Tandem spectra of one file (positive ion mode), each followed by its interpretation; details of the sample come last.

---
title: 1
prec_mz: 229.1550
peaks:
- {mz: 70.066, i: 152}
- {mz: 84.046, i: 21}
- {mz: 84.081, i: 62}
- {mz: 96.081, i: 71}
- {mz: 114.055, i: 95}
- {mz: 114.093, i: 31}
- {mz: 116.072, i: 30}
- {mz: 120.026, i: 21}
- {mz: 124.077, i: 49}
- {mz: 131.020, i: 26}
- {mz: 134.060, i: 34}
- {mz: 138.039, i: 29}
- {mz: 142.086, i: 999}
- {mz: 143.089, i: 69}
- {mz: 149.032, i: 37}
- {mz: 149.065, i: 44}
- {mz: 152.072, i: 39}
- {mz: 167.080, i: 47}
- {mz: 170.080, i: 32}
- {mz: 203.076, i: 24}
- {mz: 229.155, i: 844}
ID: Tentatively Tmap, CC(C(=O)N1CCCC1C(=O)[O-])[N+](C)(C)C (C11H21N2O3, [M]+). This scan alone may not settle the call. (p = 0.63). Eluted at 21 s.
Ranked candidates for C11H20N2O3 [M]+: Tmap, CC(C(=O)N1CCCC1C(=O)[O-])[N+](C)(C)C, p=0.63 | something else, p=0.37

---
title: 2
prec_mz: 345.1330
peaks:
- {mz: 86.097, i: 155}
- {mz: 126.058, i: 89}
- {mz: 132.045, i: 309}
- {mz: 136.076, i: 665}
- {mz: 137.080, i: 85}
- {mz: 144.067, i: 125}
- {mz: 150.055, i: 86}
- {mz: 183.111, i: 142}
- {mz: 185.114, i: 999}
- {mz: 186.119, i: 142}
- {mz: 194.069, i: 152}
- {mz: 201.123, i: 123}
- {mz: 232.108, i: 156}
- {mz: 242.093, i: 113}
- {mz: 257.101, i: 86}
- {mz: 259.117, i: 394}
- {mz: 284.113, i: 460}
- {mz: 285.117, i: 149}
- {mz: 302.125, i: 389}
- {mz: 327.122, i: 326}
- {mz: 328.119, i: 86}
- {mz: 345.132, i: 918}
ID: Mass differences fit H2O to 327.122. Fragments with one fitting formula: 136.076 C8H10NO+, 86.097 C5H12N+. Often a marker: 136.076 (tyrosine immonium), 86.097 (leucine or isoleucine immonium); isomers are possible. Eluted at 55 s.

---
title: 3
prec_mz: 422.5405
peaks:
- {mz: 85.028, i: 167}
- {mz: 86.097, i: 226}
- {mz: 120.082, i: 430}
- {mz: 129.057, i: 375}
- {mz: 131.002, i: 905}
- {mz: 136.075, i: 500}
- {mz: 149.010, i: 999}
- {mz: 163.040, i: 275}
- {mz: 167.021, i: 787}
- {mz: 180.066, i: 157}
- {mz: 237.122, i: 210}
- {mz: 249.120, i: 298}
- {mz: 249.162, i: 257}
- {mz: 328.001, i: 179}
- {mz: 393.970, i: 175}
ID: Fragments with one fitting formula: 86.097 C5H12N+, 85.028 C4H5O2+. Often a marker: 86.097 (leucine or isoleucine immonium); isomers are possible. Eluted at 58 s.

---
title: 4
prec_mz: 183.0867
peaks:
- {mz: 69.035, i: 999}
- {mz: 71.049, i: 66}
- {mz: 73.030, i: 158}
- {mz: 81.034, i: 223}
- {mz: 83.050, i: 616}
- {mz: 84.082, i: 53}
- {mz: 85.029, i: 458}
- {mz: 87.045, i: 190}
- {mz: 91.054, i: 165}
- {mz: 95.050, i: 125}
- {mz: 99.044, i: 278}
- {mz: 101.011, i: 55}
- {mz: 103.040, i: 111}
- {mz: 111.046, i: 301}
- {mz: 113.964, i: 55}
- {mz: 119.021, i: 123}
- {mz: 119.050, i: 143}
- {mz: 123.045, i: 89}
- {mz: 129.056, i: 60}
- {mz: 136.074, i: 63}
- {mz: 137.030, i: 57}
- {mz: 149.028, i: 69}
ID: Composition C6H15O6+; not identified further. This scan alone may not settle the call. Eluted at 19 s.

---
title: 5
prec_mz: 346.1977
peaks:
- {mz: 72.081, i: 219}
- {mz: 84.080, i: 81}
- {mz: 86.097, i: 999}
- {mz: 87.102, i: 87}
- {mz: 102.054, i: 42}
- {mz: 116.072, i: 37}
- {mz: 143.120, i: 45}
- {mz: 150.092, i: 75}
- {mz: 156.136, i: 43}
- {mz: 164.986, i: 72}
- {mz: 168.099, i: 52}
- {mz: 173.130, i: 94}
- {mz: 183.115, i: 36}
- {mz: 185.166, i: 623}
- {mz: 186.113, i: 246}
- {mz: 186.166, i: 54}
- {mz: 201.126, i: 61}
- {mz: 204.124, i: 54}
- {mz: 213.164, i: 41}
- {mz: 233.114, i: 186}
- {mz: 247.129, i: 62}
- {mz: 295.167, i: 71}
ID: Tentatively Leu-Asp-Val, CC(C)CC(N)C(=O)NC(CC(=O)O)C(=O)NC(C(=O)O)C(C)C or a related isomer (C15H27N3O6, [M+H]+). (p = 0.51). Eluted at 35 s.

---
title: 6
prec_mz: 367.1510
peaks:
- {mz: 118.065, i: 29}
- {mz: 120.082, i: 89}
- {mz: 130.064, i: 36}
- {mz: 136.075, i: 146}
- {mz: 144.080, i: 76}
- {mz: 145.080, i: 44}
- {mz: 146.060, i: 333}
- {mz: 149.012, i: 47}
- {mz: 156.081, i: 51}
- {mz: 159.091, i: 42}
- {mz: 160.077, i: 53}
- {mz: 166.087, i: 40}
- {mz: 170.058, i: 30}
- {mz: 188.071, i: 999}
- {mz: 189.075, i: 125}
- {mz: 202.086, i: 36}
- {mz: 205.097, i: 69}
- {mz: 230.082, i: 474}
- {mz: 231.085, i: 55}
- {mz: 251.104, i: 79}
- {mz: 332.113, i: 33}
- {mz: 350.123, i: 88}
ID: Tentatively 1-beta-D-Glucopyranosyl-L-tryptophan, NC(Cc1cn(C2OC(CO)C(O)C(O)C2O)c2ccccc12)C(=O)O or a related isomer (C17H22N2O7, [M+H]+). (p = 0.61). Eluted at 31 s.
Ranked candidates for C17H22N2O7 [M+H]+: Tryptophan 2-C-mannoside, NC(Cc1c(C2OC(CO)C(O)C(O)C2O)[nH]c2ccccc12)C(=O)O, p=0.29 | 1-beta-D-Glucopyranosyl-L-tryptophan, NC(Cc1cn(C2OC(CO)C(O)C(O)C2O)c2ccccc12)C(=O)O, p=0.09 | NC(Cc1c[nH]c2ccccc12)C(=O)OC1C(O)OC(CO)C(O)C1O, p=0.04 | something else, p=0.58

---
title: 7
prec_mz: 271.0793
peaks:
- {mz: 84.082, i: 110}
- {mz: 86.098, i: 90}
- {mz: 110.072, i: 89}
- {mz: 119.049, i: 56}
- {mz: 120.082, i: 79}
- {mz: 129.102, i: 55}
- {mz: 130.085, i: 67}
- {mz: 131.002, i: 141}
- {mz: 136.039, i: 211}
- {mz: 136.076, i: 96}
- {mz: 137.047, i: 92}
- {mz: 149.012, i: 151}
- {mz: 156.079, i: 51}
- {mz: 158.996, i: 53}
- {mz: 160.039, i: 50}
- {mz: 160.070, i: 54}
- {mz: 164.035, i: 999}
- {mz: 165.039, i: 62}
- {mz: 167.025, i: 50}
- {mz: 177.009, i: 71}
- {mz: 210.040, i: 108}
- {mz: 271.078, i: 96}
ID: Fragments with one fitting formula: 136.076 C8H10NO+, 110.072 C5H8N3+. Eluted at 31 s.

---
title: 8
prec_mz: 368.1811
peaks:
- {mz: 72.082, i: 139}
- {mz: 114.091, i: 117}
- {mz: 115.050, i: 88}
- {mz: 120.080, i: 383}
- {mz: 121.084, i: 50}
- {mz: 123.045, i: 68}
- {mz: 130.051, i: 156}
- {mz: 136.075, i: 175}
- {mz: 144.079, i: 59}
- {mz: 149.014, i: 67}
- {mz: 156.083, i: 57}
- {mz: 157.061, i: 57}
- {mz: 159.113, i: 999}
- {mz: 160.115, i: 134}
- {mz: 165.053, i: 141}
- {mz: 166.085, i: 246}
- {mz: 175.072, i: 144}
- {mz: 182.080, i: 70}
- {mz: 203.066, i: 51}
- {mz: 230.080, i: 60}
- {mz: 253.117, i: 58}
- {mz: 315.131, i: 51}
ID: Tentative composition C17H26N3O6+. (p = 0.68). Eluted at 66 s.

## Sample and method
Species: Malus domestica
Instrument: maXis
Preparation in this study: Methanol-water or ethanol-water extraction with internal standards (sulfa drugs); C18 reversed-phase UHPLC, Bruker maXis Impact QTOF, positive electrospray, LC-MS/MS.
This injection: material: apple cider; strain: Ribston Pippin
